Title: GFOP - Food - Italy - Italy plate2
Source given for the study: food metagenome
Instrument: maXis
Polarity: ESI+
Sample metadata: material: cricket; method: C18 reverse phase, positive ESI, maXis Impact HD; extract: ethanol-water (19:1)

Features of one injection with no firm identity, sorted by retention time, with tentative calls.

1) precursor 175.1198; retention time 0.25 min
60.0564/2.3; 70.0665/100.0 C4H8N+; 71.0711/4.7
72.0817/2.2; 112.0883/3.1; 113.0733/4.5
116.0711/18.1 C5H10NO2+ (CH5N3 lost); 118.0857/11.1; 119.0905/2.1
130.0983/35.4 C5H12N3O+ (CH3NO lost); 158.0918/5.2; 175.1199/9.2 precursor
-> Likely Arginine, NC(N)=NCCCC(N)C(=O)O (C6H14N4O2, [M+H]+). Likely class: Carboxylic acids and derivatives. Estimated probability 0.84.
Possible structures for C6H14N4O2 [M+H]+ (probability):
- Arginine, NC(N)=NCCCC(N)C(=O)O (0.84)
- none of these (0.16)

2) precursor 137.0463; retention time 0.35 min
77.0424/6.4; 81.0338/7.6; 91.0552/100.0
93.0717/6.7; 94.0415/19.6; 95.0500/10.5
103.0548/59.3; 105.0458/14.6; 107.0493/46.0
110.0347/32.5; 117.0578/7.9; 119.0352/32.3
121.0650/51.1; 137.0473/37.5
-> Ion formula C5H5N4O+; adduct and structure open. Some main peaks are unassigned, so the spectrum may be mixed.

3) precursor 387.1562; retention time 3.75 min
122.0600/12.4 C7H8NO+; 123.0447/25.6 C7H7O2+; 135.0440/19.4 C8H7O2+
150.0557/92.7 C8H8NO2+; 151.0632/94.7 C8H9NO2+•; 152.0703/96.6
192.0655/22.4 C10H10NO3+; 193.0740/50.4 C10H11NO3+•; 194.0800/20.8
206.0834/22.9 C11H12NO3+; 269.0811/100.0 C16H13O4+; 270.0841/15.9
286.1078/15.5 C16H16NO4+; 328.1187/48.3 C18H18NO5+ (C2H5NO lost)
-> Tentatively N-Acetyldopamine dimer-3, CC(=O)NCCc1ccc2c(c1)OC(NC(C)=O)C(c1ccc(O)c(O)c1)O2 or a related isomer (C20H22N2O6, [M+H]+). Likely class: Benzodioxanes. Estimated probability 0.52.
Possible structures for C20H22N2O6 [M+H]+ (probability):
- N-Acetyldopamine dimer-3, CC(=O)NCCc1ccc2c(c1)OC(NC(C)=O)C(c1ccc(O)c(O)c1)O2 (0.38)
- N-Acetyldopamine dimer-1, CC(=O)NCCc1ccc2c(c1)OC(c1ccc(O)c(O)c1)C(NC(C)=O)O2 (0.35)
- none of these (0.27)

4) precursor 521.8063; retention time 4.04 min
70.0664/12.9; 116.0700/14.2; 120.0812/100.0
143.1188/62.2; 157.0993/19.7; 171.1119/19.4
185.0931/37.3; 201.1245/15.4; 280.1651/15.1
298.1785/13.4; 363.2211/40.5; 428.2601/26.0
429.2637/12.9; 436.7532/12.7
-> Fragments with one fitting formula: 120.0812 C8H10N+, 70.0664 C4H8N+.

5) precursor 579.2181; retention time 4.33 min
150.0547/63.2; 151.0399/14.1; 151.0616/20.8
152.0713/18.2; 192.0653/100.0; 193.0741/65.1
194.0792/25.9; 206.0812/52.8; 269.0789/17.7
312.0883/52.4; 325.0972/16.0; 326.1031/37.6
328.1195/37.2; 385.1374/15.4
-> Best ion formula, uncertain: C30H32N3O9+. What was isolated is the M+1 isotope of that ion. Estimated probability 0.73.

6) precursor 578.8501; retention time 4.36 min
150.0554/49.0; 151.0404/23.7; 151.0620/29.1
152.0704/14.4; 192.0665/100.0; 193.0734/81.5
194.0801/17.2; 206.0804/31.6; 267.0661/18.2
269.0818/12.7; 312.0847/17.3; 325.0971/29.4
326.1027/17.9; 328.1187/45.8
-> No annotation.

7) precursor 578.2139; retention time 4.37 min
150.0546/27.7; 151.0399/24.8 C8H7O3+; 151.0613/22.2 C5H11O5+
152.0692/11.4; 192.0661/100.0 C10H10NO3+; 193.0730/65.1
194.0792/21.2; 206.0819/21.8 C11H12NO3+; 267.0644/9.6
269.0820/13.2 C16H13O4+; 325.0961/16.3 C18H15NO5+•; 326.1028/13.8 C18H16NO5+
328.1192/39.5 C18H18NO5+; 329.1220/9.0
-> Tentatively CC(=O)NCCc1ccc2c(c1)OC(c1ccc3c(c1)OC(NC(C)=O)C(c1ccc(O)c(O)c1)O3)C(NC(C)=O)O2 or a related isomer (C30H31N3O9, [M+H]+). Likely class: Benzodioxanes. Estimated probability 0.51.
Possible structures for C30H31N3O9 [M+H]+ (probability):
- CC(=O)NCCc1ccc2c(c1)OC(NC(C)=O)C(c1ccc3c(c1)OC(NC(C)=O)C(c1ccc(O)c(O)c1)O3)O2 (0.11)
- CC(=O)NCCc1ccc2c(c1)OC(c1ccc3c(c1)OC(NC(C)=O)C(c1ccc(O)c(O)c1)O3)C(NC(C)=O)O2 (0.11)
- CC(=O)NCCc1ccc2c(c1)OC(c1ccc3c(c1)OC(c1ccc(O)c(O)c1)C(NC(C)=O)O3)C(NC(C)=O)O2 (0.11)
- CC(=O)NCCc1ccc2c(c1)OC(NC(C)=O)C(c1ccc3c(c1)OC(c1ccc(O)c(O)c1)C(NC(C)=O)O3)O2 (0.10)
- none of these (0.57)

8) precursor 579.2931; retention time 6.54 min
95.0863/12.5 C7H11+; 98.9853/10.5 H4O4P+; 109.1014/9.5 C8H13+
123.1174/7.0 C9H15+; 137.1339/5.7 C10H17+; 155.0108/100.0 C3H8O5P+
156.0141/5.6; 161.1319/6.1; 163.1467/5.7
245.2218/8.8; 263.2373/24.6 C18H31O+; 317.0636/7.6 C9H18O10P+
337.2751/31.9 C21H37O3+; 338.2802/11.1
-> Best ion formula, uncertain: C27H48O11P+. Likely class: Glycerophospholipids. Estimated probability 0.80.

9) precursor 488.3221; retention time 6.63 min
83.0865/5.4 C6H11+; 84.0453/22.3 C4H6NO+; 102.0557/24.2 C4H8NO2+
109.1012/4.5 C8H13+; 123.1181/4.8 C9H15+; 130.0504/100.0 C5H8NO3+
131.0532/6.1; 148.0621/25.1 C5H10NO4+; 259.2435/9.3 C19H31+
277.2544/24.7 C19H33O+; 278.2580/6.2; 295.2661/21.4 C19H35O2+
323.2614/3.9; 378.3073/4.0
-> Best ion formula, uncertain: C25H46NO8+. Estimated probability 0.54.

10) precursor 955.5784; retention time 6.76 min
155.0102/1.3; 198.0532/1.2; 216.0636/4.5 C5H15NO6P+
263.2380/2.9; 306.2801/4.7 C20H36NO+; 337.2747/69.6 C21H37O3+
338.2778/16.2; 339.2809/2.3; 417.2407/4.3
460.2832/20.0 C23H43NO6P+; 461.2861/5.3; 478.2936/100.0 C23H45NO7P+
479.2973/27.0; 480.2986/4.1
-> Best ion formula, uncertain: C46H89N2O14P2+. Likely class: Glycerophospholipids. Estimated probability 0.82.

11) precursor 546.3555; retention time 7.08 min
86.0977/3.9; 104.1079/21.4 C5H14NO+; 125.0003/6.0 C2H6O4P+
146.9823/9.5; 184.0739/100.0 C5H15NO4P+; 185.0764/6.2
339.2903/8.6 C21H39O3+; 340.2963/1.6; 363.2870/1.6
485.2644/6.9; 486.2655/2.0; 528.3441/3.9
544.3388/2.8; 546.3549/23.6 precursor
-> Probably LPC 20:3, C28H52NO7P, as [M+H]+. Estimated probability 0.73.

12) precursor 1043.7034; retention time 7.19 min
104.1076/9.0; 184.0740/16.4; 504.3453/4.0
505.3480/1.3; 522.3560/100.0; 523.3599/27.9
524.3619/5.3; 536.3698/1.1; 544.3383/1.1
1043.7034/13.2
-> Ion formula C52H105N2O14P2+; adduct and structure open. Some main peaks are unassigned, so the spectrum may be mixed.

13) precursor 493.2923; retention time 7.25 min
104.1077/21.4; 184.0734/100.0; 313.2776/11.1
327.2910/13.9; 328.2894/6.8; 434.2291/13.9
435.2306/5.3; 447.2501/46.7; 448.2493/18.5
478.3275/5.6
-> Neutral losses: C2H6O to 447.2501. Fragments with one fitting formula: 104.1077 C5H14NO+. Ranked ion formulas (unconfirmed): C26H41N2O7+ (score 0.16, explains 81%).

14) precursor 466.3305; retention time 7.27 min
95.0856/2.7; 97.1032/4.0; 98.9848/16.4 H4O4P+
109.1028/3.0; 111.1148/3.0; 142.0266/5.0 C2H9NO4P+
155.0124/11.6; 173.0238/8.3; 292.2928/5.3
296.2950/17.5 C19H38NO+; 297.2983/4.4; 327.2902/100.0 C20H39O3+
328.2946/14.9; 428.2115/4.7
-> Likely formula C23H48NO6P ([M+H]+, ion C23H49NO6P+). Likely class: Glycerophospholipids. Estimated probability 0.98.

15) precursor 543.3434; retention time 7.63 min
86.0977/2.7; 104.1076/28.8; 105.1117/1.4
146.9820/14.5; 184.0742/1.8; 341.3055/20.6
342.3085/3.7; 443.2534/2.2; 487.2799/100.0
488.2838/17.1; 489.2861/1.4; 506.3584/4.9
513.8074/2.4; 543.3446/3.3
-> Neutral losses: C4H8 to 487.2799. Fragments with one fitting formula: 104.1076 C5H14NO+.

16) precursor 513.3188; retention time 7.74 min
98.9847/5.0 H4O4P+; 124.9384/2.5; 155.0069/8.6
167.9797/2.6; 173.0221/7.1 C3H10O6P+; 247.0547/2.7
341.3051/100.0 C21H41O3+; 342.3098/21.7; 382.2376/5.5
449.2468/3.0; 451.2615/18.9; 452.2588/3.0
-> Probably LPG 18:0, C24H49O9P, as [M+H]+. Estimated probability 0.75.

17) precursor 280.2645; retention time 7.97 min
81.0713/54.4 C6H9+; 83.0869/23.2 C6H11+; 93.0706/27.8 C7H9+
95.0868/100.0 C7H11+; 105.0710/30.6 C8H9+; 107.0863/33.1 C8H11+
109.1009/78.5 C8H13+; 119.0859/22.3 C9H11+; 121.1010/27.3 C9H13+
123.1183/26.2 C9H15+; 133.1019/41.2 C10H13+; 135.1169/31.9 C10H15+
147.1169/30.1 C11H15+; 263.2377/24.5 C18H31O+ (NH3 lost)
-> A weak lead: FA 18:2 amide, C18H33NO, [M+H]+. Estimated probability 0.65.

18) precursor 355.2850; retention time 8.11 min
81.0710/62.0 C6H9+; 95.0859/89.5 C7H11+; 107.0858/32.3 C8H11+
109.1018/70.7 C8H13+; 121.1019/46.2 C9H13+; 123.1178/38.1 C9H15+
133.1010/39.5 C10H13+; 135.1171/28.6 C10H15+; 147.1175/40.8 C11H15+
149.1337/30.8 C11H17+; 161.1324/39.7 C12H17+; 245.2283/61.3 C18H29+
263.2381/100.0 C18H31O+ (C3H8O3 lost); 337.2732/30.4
-> Likely formula C21H38O4 ([M+H]+, ion C21H39O4+). Estimated probability 0.96.

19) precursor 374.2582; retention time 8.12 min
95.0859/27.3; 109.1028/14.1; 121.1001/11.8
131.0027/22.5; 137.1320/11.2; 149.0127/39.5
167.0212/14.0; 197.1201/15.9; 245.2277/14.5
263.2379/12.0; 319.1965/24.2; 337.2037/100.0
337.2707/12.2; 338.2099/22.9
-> Fragments with one fitting formula: 95.0859 C7H11+.

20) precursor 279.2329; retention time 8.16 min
67.0556/27.1; 79.0566/11.6; 81.0710/82.3 C6H9+
93.0708/14.9 C7H9+; 95.0864/100.0 C7H11+; 96.0906/13.2
105.0710/10.4 C8H9+; 107.0861/16.5 C8H11+; 109.1016/88.0 C8H13+
121.1005/12.0; 123.1169/30.5 C9H15+; 133.1028/10.0 C10H13+
135.1180/12.2 C10H15+; 137.1339/14.3 C10H17+
-> Probably FA 18:3, C18H30O2, as [M+H]+. Estimated probability 0.82.

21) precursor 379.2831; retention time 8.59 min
93.0709/4.6 C7H9+; 121.0653/48.6 C8H9O+; 122.0695/6.7
149.0144/2.9; 339.2285/3.0; 377.1582/2.9
377.3161/3.0; 379.2829/100.0 precursor
-> Probably MG 18:1, C21H40O4, as [M+Na]+. This ion alone may not settle the call. Estimated probability 0.89.

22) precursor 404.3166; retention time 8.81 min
120.0819/100.0 C8H10N+; 121.0855/10.3; 131.0496/3.8
166.0870/45.9 C9H12NO2+; 167.0894/4.9
-> [M+H]+ of C25H41NO3; probably Phe-C16:0, CCCCCCCCCCCCCCCC(=O)NC(Cc1ccccc1)C(=O)O or a near isomer. Likely class: Carboxylic acids and derivatives. Estimated probability 0.89.
Possible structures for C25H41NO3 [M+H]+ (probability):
- Phe-C16:0, CCCCCCCCCCCCCCCC(=O)NC(Cc1ccccc1)C(=O)O (0.89)
- none of these (0.11)

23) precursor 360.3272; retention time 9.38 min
103.0538/4.2 C8H7+; 105.0707/100.0 C8H9+; 106.0745/10.7
109.1025/2.8; 122.0967/19.7 C8H12N+; 256.2629/4.9
360.3266/40.0 precursor
-> [M+H]+ of C24H41NO; probably C16 0 N-Acyl 2-phenylethylamine, CCCCCCCCCCCCCCCC(=O)NCCc1ccccc1 or a near isomer. Estimated probability 0.80.
Possible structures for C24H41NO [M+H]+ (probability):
- C16 0 N-Acyl 2-phenylethylamine, CCCCCCCCCCCCCCCC(=O)NCCc1ccccc1 (0.80)
- none of these (0.20)

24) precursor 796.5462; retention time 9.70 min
86.0971/2.2; 146.9818/3.6; 184.0738/100.0 C5H15NO4P+
185.0759/5.7; 305.9811/29.1; 306.9862/3.9
409.3295/4.2; 413.2674/8.5 C19H42O7P+; 613.4819/8.0 C32H70O8P+
614.4871/2.8; 677.4881/3.1; 737.4620/3.6
738.4738/2.2; 796.5460/11.8 precursor
-> Likely formula C44H78NO9P ([M+H]+, ion C44H79NO9P+). Likely class: Glycerophospholipids. Estimated probability 0.90.

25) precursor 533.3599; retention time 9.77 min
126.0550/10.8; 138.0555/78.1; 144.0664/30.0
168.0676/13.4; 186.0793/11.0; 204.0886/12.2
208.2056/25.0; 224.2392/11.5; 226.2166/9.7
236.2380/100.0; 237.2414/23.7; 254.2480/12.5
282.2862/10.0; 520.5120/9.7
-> Fragments with one fitting formula: 144.0664 C6H10NO3+. Ranked ion formulas (unconfirmed): C30H49N2O6+ (score 0.19, explains 68%).

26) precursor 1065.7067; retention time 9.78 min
126.0561/8.9 C6H8NO2+; 138.0547/12.4 C7H8NO2+; 186.0766/18.4 C8H12NO4+
204.0871/100.0 C8H14NO5+; 205.0892/10.3; 208.2077/16.2 C14H26N+
236.2381/49.2 C16H30N+; 237.2417/9.9; 366.1408/23.8 C14H24NO10+
502.4984/10.4 C34H64NO+; 520.5093/93.3; 521.5133/34.3
682.5631/19.3 C40H76NO7+; 683.5649/9.7
-> Tentatively CCCCCCCCCCCCCC=CC(O)C(COC1OC(CO)C(OC2OC(CO)C(O)C(OC3OC(CO)C(O)C(O)C3NC(C)=O)C2O)C(O)C1O)NC(=O)CCCCCCCCCCCCCCC or a related isomer (C54H100N2O18, [M+H]+). Likely class: Sphingolipids. Estimated probability 0.52.

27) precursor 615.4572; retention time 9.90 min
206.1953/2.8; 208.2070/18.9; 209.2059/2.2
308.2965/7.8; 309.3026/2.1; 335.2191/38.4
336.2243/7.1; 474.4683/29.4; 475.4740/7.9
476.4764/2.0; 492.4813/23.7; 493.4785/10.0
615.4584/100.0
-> Ion formula C36H64NaO6+; adduct and structure open. This ion alone may not settle the call.

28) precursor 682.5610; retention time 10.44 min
184.0742/10.1 C9H12O4+•; 208.2072/15.3 C14H26N+; 224.2378/13.8 C15H30N+
236.2380/100.0 C16H30N+; 237.2406/16.7; 254.2492/5.3 C16H32NO+
284.2965/4.0 C18H38NO+; 502.4964/5.4; 504.5184/8.7 C34H66NO+
520.5073/3.7; 682.5630/16.2 precursor
-> Probably HexCer 34:1;O2, C40H77NO8, as [M+H-H2O]+. Estimated probability 0.71.

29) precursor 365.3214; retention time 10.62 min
95.0861/10.9 C7H11+; 109.1005/7.8; 123.1186/7.2
131.0855/12.0 C10H11+; 144.0932/9.5; 145.1038/21.4
147.1181/10.2 C11H15+; 157.1017/100.0 C12H13+; 158.1072/7.9
159.1175/49.1 C12H15+; 161.1333/8.7 C12H17+; 185.1331/9.9 C14H17+
213.1660/9.1 C16H21+; 365.3225/54.5 precursor
-> Best ion formula, uncertain: C27H41+. Estimated probability 0.82.
